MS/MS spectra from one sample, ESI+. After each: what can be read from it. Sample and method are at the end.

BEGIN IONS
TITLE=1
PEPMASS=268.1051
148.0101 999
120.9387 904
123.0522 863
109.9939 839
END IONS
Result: Best ion formula, uncertain: C10H19KN3O3+. This ion alone may not settle the call. Some main peaks are unassigned, so the spectrum may be mixed. Elutes at 8.2 min. Collision energy 35.

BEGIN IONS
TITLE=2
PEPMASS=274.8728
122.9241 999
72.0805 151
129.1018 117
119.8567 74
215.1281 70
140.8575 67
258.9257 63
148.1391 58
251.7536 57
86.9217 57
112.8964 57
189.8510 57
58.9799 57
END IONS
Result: Reads as inorganic or metal-containing ion. (p = 0.65). Elutes at 8.2 min. Collision energy 35.

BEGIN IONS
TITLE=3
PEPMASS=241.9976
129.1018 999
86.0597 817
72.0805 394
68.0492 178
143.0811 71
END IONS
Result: Not annotated. The spectrum may be mixed. Elutes at 8.2 min. Collision energy 35.

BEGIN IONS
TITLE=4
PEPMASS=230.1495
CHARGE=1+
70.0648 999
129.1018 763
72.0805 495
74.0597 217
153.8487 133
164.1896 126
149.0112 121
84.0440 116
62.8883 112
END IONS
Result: Ion C10H20N3O3+, likely [M+H]+ of C10H19N3O3; structure open. Likely class: Carboxylic acids and derivatives. (p = 0.72). Elutes at 8.2 min. Collision energy 35.
Annotated peaks: 70.0648: C4H8N+ | 72.0805: C4H10N+ | 74.0597: C3H8NO+ | 84.0440: C4H6NO+ | 129.1018: C6H13N2O+

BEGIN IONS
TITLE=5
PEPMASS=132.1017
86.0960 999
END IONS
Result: Ion C6H14NO2+, likely [M+H]+ of C6H13NO2; structure open. Likely class: Carboxylic acids and derivatives. A better scan would help confirm this. (p = 0.73). Elutes at 8.2 min. Collision energy 35.
Annotated peaks: 86.0960: C5H12N+
Ranked candidates for C6H13NO2 [M+H]+: Leucine, CC(C)CC(N)C(=O)O, p=24% | Isoleucine, CCC(C)C(N)C(=O)O, p=4% | not listed, p=72%

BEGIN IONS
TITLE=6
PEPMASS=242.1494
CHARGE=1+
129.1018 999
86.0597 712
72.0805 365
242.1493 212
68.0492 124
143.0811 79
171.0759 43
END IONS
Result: Likely O=C(NCC(=O)N1CCCC1)C1CC(O)CN1 or a close isomer (C11H19N3O3, [M+H]+). Likely class: Carboxylic acids and derivatives. (p = 0.77). Elutes at 8.2 min. Collision energy 35.
Annotated peaks: 68.0492: C4H6N+ | 72.0805: C4H10N+ | 86.0597: C4H8NO+ | 129.1018: C6H13N2O+ | 143.0811: C6H11N2O2+ | 171.0759: C7H11N2O3+ | 242.1493: precursor
Ranked candidates for C11H19N3O3 [M+H]+: O=C(NCC(=O)N1CCCC1)C1CC(O)CN1, p=77% | not listed, p=23%

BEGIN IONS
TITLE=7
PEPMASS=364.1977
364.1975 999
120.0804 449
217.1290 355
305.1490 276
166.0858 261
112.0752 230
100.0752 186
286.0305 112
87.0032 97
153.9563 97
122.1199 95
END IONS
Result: No confident match or formula. Elutes at 8.2 min. Collision energy 35.

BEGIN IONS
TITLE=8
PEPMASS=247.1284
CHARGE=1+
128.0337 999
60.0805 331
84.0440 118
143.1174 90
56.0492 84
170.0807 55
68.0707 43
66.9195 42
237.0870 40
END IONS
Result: Best ion formula, uncertain: C10H19N2O5+. (p = 0.80). Elutes at 8.2 min. Collision energy 35.
Annotated peaks: 56.0492: C3H6N+ | 60.0805: C3H10N+ | 84.0440: C4H6NO+ | 128.0337: C5H6NO3+ | 143.1174: C7H15N2O+ | 170.0807: C8H12NO3+

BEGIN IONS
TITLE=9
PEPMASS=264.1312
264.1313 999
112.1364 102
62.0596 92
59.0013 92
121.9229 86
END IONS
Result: Composition C11H19N3NaO3+; not identified further. This ion alone may not settle the call. Elutes at 8.2 min. Collision energy 35.

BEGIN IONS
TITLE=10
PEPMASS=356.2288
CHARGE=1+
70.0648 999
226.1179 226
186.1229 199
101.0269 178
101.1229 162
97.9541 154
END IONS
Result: No annotation. Elutes at 8.2 min. Collision energy 35.

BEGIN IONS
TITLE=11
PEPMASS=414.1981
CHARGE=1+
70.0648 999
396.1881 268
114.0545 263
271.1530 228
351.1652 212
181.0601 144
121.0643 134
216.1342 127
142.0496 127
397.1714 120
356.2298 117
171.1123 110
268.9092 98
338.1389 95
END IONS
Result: Mass differences fit NH3 to 397.1714. Elutes at 8.2 min. Collision energy 35.

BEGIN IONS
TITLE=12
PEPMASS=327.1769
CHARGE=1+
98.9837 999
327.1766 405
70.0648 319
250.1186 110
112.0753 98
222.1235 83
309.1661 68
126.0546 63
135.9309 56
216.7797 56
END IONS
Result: Unassigned. The spectrum may be mixed. Elutes at 8.2 min. Collision energy 35.

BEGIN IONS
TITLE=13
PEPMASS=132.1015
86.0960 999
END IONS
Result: Ion C6H14NO2+, likely [M+H]+ of C6H13NO2; structure open. Likely class: Carboxylic acids and derivatives. (p = 0.85). Elutes at 8.2 min. Collision energy 35.
Annotated peaks: 86.0960: C5H12N+
Ranked candidates for C6H13NO2 [M+H]+: Isoleucine, CCC(C)C(N)C(=O)O, p=30% | Leucine, CC(C)CC(N)C(=O)O, p=6% | not listed, p=64%

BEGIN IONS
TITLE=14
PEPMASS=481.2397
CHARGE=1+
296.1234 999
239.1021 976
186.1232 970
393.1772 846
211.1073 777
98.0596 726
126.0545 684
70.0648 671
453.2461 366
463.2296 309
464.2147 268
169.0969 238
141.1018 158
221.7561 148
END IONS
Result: Ion C21H33N6O7+, likely [M+H]+ of C21H32N6O7; structure open. (p = 0.90). Elutes at 8.3 min. Collision energy 35.
Annotated peaks: 70.0648: C4H8N+ | 98.0596: C5H8NO+ | 126.0545: C6H8NO2+ | 141.1018: C7H13N2O+ | 169.0969: C8H13N2O2+ | 186.1232: C8H16N3O2+ | 211.1073: C10H15N2O3+ | 296.1234: C13H18N3O5+ | 463.2296: C21H31N6O6+
Ranked candidates for C21H32N6O7 [M+H]+: CC(NC(=O)C1CCCN1C(=O)CNC(=O)C1CC(O)CN1C(=O)C1CCCN1C=O)C(N)=O (in silico), p=22% | not listed, p=78%

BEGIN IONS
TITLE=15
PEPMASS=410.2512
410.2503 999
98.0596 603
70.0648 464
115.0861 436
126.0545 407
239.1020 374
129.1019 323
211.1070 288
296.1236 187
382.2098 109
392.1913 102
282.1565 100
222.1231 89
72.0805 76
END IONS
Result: Unassigned. The spectrum may be mixed. Elutes at 8.3 min. Collision energy 35.

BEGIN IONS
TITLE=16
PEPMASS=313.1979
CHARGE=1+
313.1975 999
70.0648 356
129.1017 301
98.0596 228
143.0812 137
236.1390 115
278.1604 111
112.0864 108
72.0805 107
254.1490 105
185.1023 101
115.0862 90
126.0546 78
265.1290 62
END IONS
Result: Ion C13H25N6O3+, likely [M+H]+ of C13H24N6O3; structure open. Likely class: Carboxylic acids and derivatives. (p = 0.75). Elutes at 8.3 min. Collision energy 35.
Annotated peaks: 70.0648: C4H8N+ | 72.0805: C4H10N+ | 98.0596: C5H8NO+ | 112.0864: C5H10N3+ | 115.0862: C5H11N2O+ | 126.0546: C6H8NO2+ | 129.1017: C6H13N2O+ | 143.0812: C6H11N2O2+ | 185.1023: C7H13N4O2+ | 236.1390: C12H18N3O2+ | 254.1490: C12H20N3O3+ | 278.1604: C13H20N5O2+ | 313.1975: precursor

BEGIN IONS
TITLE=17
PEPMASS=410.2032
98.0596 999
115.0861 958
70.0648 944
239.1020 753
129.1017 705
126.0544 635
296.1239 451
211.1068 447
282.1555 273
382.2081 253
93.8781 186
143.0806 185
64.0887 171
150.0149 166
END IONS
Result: Best ion formula, uncertain: C18H28N5O6+. (p = 0.61). Elutes at 8.3 min. Collision energy 35.
Annotated peaks: 70.0648: C4H8N+ | 98.0596: C5H8NO+ | 115.0861: C5H11N2O+ | 126.0544: C6H8NO2+ | 129.1017: C6H13N2O+ | 143.0806: C6H11N2O2+ | 211.1068: C10H15N2O3+ | 239.1020: C11H15N2O4+ | 282.1555: C12H20N5O3+ | 296.1239: C13H18N3O5+ | 382.2081: C17H28N5O5+
Ranked candidates for C18H27N5O6 [M+H]+: NC(=O)C1CCCN1C(=O)CNC(=O)C1CC(O)CN1C(=O)C1CCCN1C=O (in silico), p=14% | not listed, p=86%

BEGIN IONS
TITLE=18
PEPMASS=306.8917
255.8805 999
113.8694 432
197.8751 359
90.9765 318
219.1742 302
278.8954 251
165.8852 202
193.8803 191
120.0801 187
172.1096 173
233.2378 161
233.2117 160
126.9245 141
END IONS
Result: Reads as inorganic or metal-containing ion. (p = 0.80). Elutes at 8.3 min. Collision energy 35.

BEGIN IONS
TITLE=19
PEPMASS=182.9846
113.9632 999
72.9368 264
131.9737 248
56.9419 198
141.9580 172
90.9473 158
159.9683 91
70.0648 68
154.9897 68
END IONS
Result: Reads as inorganic or metal-containing ion. (p = 0.80). Elutes at 8.3 min. Collision energy 35.

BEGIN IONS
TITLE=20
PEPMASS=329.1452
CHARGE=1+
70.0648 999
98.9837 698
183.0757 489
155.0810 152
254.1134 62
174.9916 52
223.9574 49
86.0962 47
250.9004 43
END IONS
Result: Best ion formula, uncertain: C13H21N4O6+. (p = 0.58). Elutes at 8.3 min. Collision energy 35.
Annotated peaks: 70.0648: C4H8N+ | 86.0962: C5H12N+ | 155.0810: C7H11N2O2+ | 183.0757: C8H11N2O3+ | 254.1134: C11H16N3O4+
Ranked candidates for C13H20N4O6 [M+H]+: CC(NC(=O)C1CCCN1C(=O)CNC=O)C(=O)NCC(=O)O (in silico), p=15% | not listed, p=85%

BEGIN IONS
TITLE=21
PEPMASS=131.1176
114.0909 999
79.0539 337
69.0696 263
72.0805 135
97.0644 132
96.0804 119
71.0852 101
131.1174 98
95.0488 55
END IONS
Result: [M+H]+ of C6H14N2O; best candidate, uncertain: epsilon-aminocaproamide, NCCCCCC(N)=O. (p = 0.56). Elutes at 8.3 min. Collision energy 35.
Annotated peaks: 69.0696: C5H9+ | 71.0852: C5H11+ | 72.0805: C4H10N+ | 96.0804: C6H10N+ | 114.0909: C6H12NO+ | 131.1174: precursor
Ranked candidates for C6H14N2O [M+H]+: epsilon-aminocaproamide, NCCCCCC(N)=O, p=56% | not listed, p=44%

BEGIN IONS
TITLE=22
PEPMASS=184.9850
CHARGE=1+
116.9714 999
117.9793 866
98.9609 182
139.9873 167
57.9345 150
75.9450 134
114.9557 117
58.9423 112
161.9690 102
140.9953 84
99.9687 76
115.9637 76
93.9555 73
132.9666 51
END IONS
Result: Reads as inorganic or metal-containing ion. (p = 0.80). Elutes at 8.3 min. Collision energy 35.

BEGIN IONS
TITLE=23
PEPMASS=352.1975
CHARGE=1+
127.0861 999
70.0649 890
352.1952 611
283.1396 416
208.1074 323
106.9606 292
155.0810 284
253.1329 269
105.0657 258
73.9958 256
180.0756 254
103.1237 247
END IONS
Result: Best ion formula, uncertain: C16H26N5O4+. A better scan would help confirm this. (p = 0.72). Elutes at 8.3 min. Collision energy 35.
Annotated peaks: 70.0649: C4H8N+ | 105.0657: C3H9N2O2+ | 127.0861: C6H11N2O+ | 155.0810: C7H11N2O2+ | 180.0756: C8H10N3O2+ | 208.1074: C10H14N3O2+ | 283.1396: C12H19N4O4+ | 352.1952: precursor

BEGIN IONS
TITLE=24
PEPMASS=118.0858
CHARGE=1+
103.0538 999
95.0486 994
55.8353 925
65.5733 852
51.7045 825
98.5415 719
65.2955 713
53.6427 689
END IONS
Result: Composition C5H12NO2+; not identified further. A better scan would help confirm this. Some main peaks are unassigned, so the spectrum may be mixed. Elutes at 8.3 min. Collision energy 35.

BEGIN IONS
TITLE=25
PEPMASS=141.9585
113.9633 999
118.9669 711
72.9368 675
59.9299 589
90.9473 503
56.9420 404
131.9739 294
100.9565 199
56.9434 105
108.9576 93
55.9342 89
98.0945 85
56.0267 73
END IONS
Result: Reads as inorganic or metal-containing ion. (p = 0.80). Elutes at 8.3 min. Collision energy 35.

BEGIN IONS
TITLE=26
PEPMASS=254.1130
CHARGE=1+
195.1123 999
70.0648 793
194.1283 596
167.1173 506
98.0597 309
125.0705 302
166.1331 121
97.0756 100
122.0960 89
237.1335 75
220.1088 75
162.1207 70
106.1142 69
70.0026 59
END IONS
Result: Best ion formula, uncertain: C11H16N3O4+. (p = 0.81) The spectrum may be mixed. Elutes at 8.3 min. Collision energy 35.
Annotated peaks: 70.0648: C4H8N+ | 97.0756: C5H9N2+ | 98.0597: C5H8NO+ | 122.0960: C8H12N+ | 125.0705: C6H9N2O+ | 166.1331: C9H16N3+ | 167.1173: C9H15N2O+ | 195.1123: C10H15N2O2+

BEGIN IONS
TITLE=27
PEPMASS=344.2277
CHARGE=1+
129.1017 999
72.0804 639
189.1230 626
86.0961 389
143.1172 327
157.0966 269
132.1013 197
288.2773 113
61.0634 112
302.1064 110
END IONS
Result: No annotation. Elutes at 8.4 min. Collision energy 35.

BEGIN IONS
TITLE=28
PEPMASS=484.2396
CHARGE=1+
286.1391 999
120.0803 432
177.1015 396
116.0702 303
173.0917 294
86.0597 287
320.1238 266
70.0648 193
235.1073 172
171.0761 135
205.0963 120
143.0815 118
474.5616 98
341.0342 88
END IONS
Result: No confident match or formula. Elutes at 8.4 min. Collision energy 35.

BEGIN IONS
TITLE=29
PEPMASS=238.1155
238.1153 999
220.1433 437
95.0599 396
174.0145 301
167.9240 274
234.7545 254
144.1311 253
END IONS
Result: Composition C9H17N3NaO3+; not identified further. This ion alone may not settle the call. Elutes at 8.4 min. Collision energy 35.

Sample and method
Sample origin: Homo sapiens
MS platform: Obitrap ID-X Tribrid
Sample: material: tibial bone; time: 790 days post-mortem; clinical group: deceased body donor; decomposition stage: Skeletonised; method: HILIC, positive ESI, metabolomics
Dataset: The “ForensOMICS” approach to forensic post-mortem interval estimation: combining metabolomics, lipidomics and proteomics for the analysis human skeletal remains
